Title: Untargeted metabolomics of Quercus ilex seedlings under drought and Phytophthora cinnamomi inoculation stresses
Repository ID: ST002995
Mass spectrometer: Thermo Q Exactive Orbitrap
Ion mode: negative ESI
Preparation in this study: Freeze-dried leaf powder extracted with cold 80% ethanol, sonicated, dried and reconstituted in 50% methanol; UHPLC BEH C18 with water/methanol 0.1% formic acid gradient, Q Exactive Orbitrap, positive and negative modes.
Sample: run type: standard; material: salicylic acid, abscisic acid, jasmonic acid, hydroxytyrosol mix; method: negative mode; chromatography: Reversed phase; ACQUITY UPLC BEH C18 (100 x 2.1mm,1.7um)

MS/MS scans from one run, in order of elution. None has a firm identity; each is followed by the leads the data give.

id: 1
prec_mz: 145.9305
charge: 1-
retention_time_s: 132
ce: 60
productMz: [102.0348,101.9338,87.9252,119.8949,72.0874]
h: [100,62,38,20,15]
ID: Likely inorganic or metal-containing ion. This scan alone may not settle the call.

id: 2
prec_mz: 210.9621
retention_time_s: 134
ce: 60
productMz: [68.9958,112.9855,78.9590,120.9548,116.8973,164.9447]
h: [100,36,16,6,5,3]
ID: Tentative composition C2H5NaO8P-. Another ion of the same compound would help confirm this.
Peak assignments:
- 112.9855 C2H2NaO4- (H3PO4 lost)
- 78.9590 O3P- (C2H5NaO5 lost)
- 68.9958 CH2NaO2- (CH3O6P lost)

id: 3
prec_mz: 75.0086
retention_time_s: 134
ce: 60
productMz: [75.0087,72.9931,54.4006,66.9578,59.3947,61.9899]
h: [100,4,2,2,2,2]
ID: The ion is C2H3O3-.

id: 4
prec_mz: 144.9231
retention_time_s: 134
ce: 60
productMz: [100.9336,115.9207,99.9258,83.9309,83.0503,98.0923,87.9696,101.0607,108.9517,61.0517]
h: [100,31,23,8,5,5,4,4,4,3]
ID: Likely inorganic or metal-containing ion.

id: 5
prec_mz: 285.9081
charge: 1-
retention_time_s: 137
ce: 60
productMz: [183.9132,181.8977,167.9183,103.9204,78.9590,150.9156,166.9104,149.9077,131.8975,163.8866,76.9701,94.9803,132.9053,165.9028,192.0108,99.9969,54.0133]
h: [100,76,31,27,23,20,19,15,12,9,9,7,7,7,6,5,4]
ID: Likely inorganic or metal-containing ion.

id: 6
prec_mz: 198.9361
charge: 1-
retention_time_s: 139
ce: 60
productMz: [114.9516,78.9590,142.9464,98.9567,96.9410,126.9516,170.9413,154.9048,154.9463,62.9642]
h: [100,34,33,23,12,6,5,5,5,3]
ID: Likely inorganic or metal-containing ion.

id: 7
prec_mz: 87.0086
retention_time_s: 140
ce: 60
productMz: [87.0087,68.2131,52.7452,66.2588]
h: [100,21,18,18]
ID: Tentative composition C3H3O3-. May be an in-source fragment.

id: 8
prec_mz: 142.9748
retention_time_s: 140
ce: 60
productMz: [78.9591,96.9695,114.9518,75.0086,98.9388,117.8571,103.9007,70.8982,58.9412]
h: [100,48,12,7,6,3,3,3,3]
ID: Tentative composition CH4O6P-.
Peak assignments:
- 96.9695 H2O4P- (CH2O2 lost)
- 78.9591 O3P- (CH2O2 + H2O lost)

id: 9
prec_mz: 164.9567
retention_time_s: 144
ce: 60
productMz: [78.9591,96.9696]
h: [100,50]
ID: [M+Na-2H]- of CH5O6P; a weak lead is dihydroxymethyl dihydrogen phosphate, O=P(O)(O)OC(O)O or something close to it. Another ion of the same compound would help confirm this.
Peak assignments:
- 96.9696 H2O4P- (CHNaO2 lost)
- 78.9591 O3P- (CH3NaO3 lost)

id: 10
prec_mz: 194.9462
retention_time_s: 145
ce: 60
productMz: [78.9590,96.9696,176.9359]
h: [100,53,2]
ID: Likely inorganic or metal-containing ion.

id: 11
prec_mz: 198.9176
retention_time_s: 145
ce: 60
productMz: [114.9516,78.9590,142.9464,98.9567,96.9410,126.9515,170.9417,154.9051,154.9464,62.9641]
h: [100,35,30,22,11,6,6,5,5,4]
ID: Likely inorganic or metal-containing ion. The spectrum may be mixed.

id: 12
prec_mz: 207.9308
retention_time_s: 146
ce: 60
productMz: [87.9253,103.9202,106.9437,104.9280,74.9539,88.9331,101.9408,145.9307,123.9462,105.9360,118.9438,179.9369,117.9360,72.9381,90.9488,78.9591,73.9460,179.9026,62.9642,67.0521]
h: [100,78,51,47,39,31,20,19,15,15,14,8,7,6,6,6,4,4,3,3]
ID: Likely inorganic or metal-containing ion.

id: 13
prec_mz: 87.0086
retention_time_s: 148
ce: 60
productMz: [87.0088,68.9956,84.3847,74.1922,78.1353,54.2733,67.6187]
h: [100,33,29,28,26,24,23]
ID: Tentative composition C3H3O3-. This scan alone may not settle the call.

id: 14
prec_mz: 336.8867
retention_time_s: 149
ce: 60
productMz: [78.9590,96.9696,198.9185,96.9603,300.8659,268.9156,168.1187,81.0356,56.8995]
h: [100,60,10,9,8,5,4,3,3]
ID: Likely inorganic or metal-containing ion.

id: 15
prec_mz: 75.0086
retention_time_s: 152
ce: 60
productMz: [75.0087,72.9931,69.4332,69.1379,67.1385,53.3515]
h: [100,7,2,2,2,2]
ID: The ion is C2H3O3-. This scan alone may not settle the call.

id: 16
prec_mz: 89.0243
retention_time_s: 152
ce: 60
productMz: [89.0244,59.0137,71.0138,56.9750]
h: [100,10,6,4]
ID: Ion C3H5O3-, likely [M-H]- of C3H6O3; structure open.
Structure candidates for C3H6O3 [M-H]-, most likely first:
- cyclopropane-1,1,2-triol, OC1CC1(O)O 0.26
- Dihydroxyacetone, O=C(CO)CO 0.11
- 2-(hydroxymethyl)oxiran-2-ol, OCC1(O)CO1 0.09
- not listed 0.54
Peak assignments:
- 89.0244 C3H5O3- (precursor)
- 71.0138 C3H3O2- (H2O lost)
- 59.0137 C2H3O2- (CH2O lost)

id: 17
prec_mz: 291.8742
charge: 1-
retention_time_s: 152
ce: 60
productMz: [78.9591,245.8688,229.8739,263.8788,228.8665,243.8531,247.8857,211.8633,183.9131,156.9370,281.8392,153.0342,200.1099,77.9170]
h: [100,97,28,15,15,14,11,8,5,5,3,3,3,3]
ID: Likely inorganic or metal-containing ion.

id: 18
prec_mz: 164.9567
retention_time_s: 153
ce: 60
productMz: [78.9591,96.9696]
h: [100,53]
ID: [M+Na-2H]- of CH5O6P; a weak lead is dihydroxymethyl dihydrogen phosphate, O=P(O)(O)OC(O)O or something close to it. Another ion of the same compound would help confirm this.
Peak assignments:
- 96.9696 H2O4P- (CHNaO2 lost)
- 78.9591 O3P- (CH3NaO3 lost)

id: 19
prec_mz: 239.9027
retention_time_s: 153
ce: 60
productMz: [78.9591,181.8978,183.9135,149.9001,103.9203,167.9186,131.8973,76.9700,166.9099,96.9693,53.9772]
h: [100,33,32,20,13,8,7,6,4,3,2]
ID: Likely inorganic or metal-containing ion.
